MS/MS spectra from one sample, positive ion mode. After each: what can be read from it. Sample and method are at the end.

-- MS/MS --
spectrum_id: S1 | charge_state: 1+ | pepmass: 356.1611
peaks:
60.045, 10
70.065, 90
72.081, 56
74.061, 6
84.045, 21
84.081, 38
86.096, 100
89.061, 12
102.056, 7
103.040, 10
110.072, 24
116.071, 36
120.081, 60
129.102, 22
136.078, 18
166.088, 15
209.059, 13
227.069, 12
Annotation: Likely formula C14H27N3O4S ([M+Na]+, ion C14H27N3NaO4S+). Retention 1.9 min.
Possible structures for C14H27N3O4S [M+Na]+ (probability): Ala-Ile-Met, CCC(C)C(NC(=O)C(C)N)C(=O)NC(CCSC)C(=O)O (10%); Ala-Leu-Met, CSCCC(NC(=O)C(CC(C)C)NC(=O)C(C)N)C(=O)O (5%); none of these (85%)

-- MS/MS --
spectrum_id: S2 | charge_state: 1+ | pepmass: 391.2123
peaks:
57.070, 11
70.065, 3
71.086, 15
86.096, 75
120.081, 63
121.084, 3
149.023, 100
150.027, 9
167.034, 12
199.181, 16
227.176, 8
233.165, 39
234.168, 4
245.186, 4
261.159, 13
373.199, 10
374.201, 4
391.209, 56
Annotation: Small ions: 120.081 C8H10N+, 86.096 C5H12N+, 71.086 C5H11+. Commonly read as 120.081 (phenylalanine immonium), 86.096 (leucine or isoleucine immonium), though other structures fit. Retention 3.0 min.

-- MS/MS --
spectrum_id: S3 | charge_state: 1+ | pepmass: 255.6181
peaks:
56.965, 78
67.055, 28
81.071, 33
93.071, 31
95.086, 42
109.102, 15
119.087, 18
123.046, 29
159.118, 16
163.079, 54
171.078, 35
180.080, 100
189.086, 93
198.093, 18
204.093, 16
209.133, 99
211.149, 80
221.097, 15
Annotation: Unassigned. Retention 2.9 min.

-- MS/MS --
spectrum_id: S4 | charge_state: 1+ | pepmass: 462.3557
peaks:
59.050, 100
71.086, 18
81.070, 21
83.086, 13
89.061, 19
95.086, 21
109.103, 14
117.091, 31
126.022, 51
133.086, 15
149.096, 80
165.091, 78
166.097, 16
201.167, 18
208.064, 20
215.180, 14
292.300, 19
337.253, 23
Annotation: Best ion formula, uncertain: C28H48NO4+. A better scan would help confirm this. Retention 5.4 min.

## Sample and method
Sample origin: Mus musculus
Acquired on: Q-Exactive
Preparation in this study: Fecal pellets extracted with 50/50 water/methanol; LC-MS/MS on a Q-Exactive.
Time: collection 8
Extract: 50/50 water/methanol
Latitude and longitude as deposited: 32.84 N, 117.26 W
Dose: 8 weeks
Material: feces
Cage: 2
Setting: In chamber
Treatment: intermittent hypoxia (IHH)
Medium: high-fat diet
Genotype: LDLR knockout
Dataset: Mouse Fecal Metabolites
Repository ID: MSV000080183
